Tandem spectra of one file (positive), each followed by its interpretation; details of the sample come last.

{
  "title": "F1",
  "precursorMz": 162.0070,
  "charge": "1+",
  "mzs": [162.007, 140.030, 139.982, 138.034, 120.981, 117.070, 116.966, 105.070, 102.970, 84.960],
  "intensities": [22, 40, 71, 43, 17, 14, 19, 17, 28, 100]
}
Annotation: Reads as inorganic or metal-containing ion. Confidence 0.80. Elutes at 26 s.

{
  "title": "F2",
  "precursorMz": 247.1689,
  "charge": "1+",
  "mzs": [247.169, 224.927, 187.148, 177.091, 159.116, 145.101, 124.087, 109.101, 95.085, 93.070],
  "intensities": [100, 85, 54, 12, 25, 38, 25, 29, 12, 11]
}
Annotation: Ion formula C16H23O2+; adduct and structure open. Confidence 1.00. Elutes at 152 s.
Peak formulas, by exact mass: m/z 93.070 C7H9+ loss of C9H14O2 | m/z 95.085 C7H11+ loss of C9H12O2 | m/z 109.101 C8H13+ loss of C8H10O2 | m/z 145.101 C11H13+ loss of C5H10O2 | m/z 159.116 C12H15+ loss of C4H8O2 | m/z 177.091 C11H13O2+ loss of C5H10 | m/z 187.148 C14H19+ loss of C2H4O2 | m/z 247.169 C16H23O2+ precursor

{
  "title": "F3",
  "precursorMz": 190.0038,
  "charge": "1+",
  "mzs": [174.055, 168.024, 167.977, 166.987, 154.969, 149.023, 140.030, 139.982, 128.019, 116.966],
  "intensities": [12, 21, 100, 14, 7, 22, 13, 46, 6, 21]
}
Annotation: Reads as inorganic or metal-containing ion. Confidence 0.80. Elutes at 251 s.

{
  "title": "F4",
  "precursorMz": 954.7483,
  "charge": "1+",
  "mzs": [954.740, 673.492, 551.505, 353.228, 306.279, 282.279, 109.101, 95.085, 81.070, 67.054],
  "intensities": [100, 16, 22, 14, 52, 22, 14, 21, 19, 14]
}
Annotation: Small ions: 109.101 C8H13+, 95.085 C7H11+, 81.070 C6H9+, 67.054 C5H7+. No formula scored well. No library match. Elutes at 717 s.

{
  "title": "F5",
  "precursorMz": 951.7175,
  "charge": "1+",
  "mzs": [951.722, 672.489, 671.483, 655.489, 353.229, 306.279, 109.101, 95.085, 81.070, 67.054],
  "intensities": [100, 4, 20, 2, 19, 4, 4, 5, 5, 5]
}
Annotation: Small ions: 109.101 C8H13+, 95.085 C7H11+, 81.070 C6H9+, 67.054 C5H7+. No formula scored well. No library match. Elutes at 490 s.

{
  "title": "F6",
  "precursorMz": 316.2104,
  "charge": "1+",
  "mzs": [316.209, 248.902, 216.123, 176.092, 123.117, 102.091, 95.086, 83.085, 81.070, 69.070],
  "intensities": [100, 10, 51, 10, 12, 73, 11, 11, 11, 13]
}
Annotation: Small ions: 123.117 C9H15+, 102.091 C5H12NO+, 95.086 C7H11+, 83.085 C6H11+, 81.070 C6H9+, 69.070 C5H9+. Tentative formulas, best first: C16H30NO5+ (56% of fragment height). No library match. Elutes at 65 s.

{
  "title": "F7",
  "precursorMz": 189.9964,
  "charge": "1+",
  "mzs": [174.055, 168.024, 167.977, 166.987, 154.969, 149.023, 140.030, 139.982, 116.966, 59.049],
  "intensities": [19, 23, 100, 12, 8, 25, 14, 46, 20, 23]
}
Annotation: Reads as inorganic or metal-containing ion. Confidence 0.80. Elutes at 262 s.

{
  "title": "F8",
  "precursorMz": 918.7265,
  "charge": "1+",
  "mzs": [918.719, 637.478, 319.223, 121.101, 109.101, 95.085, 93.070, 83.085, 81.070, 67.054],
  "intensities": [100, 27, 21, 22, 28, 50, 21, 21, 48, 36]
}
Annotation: Small ions: 121.101 C9H13+, 109.101 C8H13+, 95.085 C7H11+, 93.070 C7H9+, 83.085 C6H11+, 81.070 C6H9+, 67.054 C5H7+. No formula scored well. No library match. Elutes at 584 s.

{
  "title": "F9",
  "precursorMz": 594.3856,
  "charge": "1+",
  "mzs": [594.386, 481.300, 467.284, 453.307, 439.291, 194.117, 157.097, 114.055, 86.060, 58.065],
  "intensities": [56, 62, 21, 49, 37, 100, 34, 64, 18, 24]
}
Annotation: [M+H]+ of C30H51N5O7; a weak lead is Destruxin B, CCC(C)C1N=C(O)C2CCCN2C(=O)C(CC(C)C)OC(=O)CCN=C(O)C(C)N(C)C(=O)C(C(C)C)N(C)C1=O or something close to it. Likely class: Peptidomimetics. Confidence 0.50. Elutes at 375 s.
Peak formulas, by exact mass: m/z 58.065 C3H8N+ | m/z 86.060 C4H8NO+ | m/z 114.055 C5H8NO2+ | m/z 157.097 C7H13N2O2+ | m/z 194.117 C11H16NO2+ | m/z 439.291 C22H39N4O5+ loss of C8H13NO2 | m/z 453.307 C23H41N4O5+ loss of C7H11NO2 | m/z 594.386 C30H52N5O7+ precursor
Ranked candidates for C30H51N5O7 [M+H]+: Destruxin B, CCC(C)C1N=C(O)C2CCCN2C(=O)C(CC(C)C)OC(=O)CCN=C(O)C(C)N(C)C(=O)C(C(C)C)N(C)C1=O (0.50) | Bursaphelocide-B, CCC(C)C1N=C(O)C2CCCN2C(=O)C(C(C)CC)OC(=O)CCN=C(O)C(C)N(C)C(=O)C(C(C)C)N(C)C1=O (0.05) | CCC(C)C1OC(=O)CCNC(=O)C(C)N(C)C(=O)C(C(C)C)N(C)C(=O)C(CC(C)C)NC(=O)C2CCCN2C1=O (0.03) | something else (0.42)

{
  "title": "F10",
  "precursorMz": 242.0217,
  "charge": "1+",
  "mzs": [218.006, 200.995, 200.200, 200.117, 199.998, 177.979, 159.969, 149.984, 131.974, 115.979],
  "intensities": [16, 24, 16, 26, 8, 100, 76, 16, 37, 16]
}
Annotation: No formula scored well. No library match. Elutes at 203 s.

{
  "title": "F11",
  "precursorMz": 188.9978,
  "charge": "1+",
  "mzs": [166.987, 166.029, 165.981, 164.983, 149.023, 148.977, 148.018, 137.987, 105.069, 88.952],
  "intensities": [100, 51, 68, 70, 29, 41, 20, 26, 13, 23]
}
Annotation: No formula scored well. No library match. Elutes at 102 s.

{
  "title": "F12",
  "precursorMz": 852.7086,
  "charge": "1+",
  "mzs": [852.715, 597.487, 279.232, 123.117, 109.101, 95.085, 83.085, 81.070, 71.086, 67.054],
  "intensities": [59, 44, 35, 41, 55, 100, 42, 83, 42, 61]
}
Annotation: Small ions: 123.117 C9H15+, 109.101 C8H13+, 95.085 C7H11+, 83.085 C6H11+, 81.070 C6H9+, 71.086 C5H11+, 67.054 C5H7+. No formula scored well. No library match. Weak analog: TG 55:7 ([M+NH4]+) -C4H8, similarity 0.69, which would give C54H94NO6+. Elutes at 658 s.

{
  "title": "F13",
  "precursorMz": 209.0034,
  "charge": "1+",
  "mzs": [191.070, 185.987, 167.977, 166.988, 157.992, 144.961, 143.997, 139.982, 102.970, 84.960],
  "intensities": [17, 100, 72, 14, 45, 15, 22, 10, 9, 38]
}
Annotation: Reads as inorganic or metal-containing ion. Confidence 0.80. Elutes at 23 s.

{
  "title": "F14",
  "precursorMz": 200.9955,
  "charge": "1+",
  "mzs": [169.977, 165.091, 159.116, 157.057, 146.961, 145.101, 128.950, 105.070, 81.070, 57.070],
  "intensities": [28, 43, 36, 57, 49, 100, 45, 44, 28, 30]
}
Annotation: No formula scored well. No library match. Elutes at 365 s.

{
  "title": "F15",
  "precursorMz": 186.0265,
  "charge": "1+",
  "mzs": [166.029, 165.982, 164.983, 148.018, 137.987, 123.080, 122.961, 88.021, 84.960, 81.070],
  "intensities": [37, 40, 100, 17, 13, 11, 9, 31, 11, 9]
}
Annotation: No formula scored well. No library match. Elutes at 177 s.

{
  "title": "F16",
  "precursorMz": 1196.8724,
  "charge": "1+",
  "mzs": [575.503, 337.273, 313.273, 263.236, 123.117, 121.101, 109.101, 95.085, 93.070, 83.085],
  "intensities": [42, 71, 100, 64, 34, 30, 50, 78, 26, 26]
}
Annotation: Small ions: 123.117 C9H15+, 121.101 C9H13+, 109.101 C8H13+, 95.085 C7H11+, 93.070 C7H9+, 83.085 C6H11+. No formula scored well. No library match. Elutes at 698 s.

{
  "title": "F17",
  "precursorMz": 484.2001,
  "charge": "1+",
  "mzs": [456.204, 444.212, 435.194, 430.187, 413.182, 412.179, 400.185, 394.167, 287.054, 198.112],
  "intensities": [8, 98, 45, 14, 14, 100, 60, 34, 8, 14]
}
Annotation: No formula scored well. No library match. Elutes at 390 s.

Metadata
Mass spectrometer: Q Exactive
Study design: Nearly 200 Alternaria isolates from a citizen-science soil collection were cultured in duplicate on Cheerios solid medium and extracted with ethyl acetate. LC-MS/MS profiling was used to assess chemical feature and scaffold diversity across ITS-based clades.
Run type: pooled QC
Method: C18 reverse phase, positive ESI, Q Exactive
Data set: Chemical and Genetic Fungal Diversity
Tags: LCMS, ALTERNARIA
Repository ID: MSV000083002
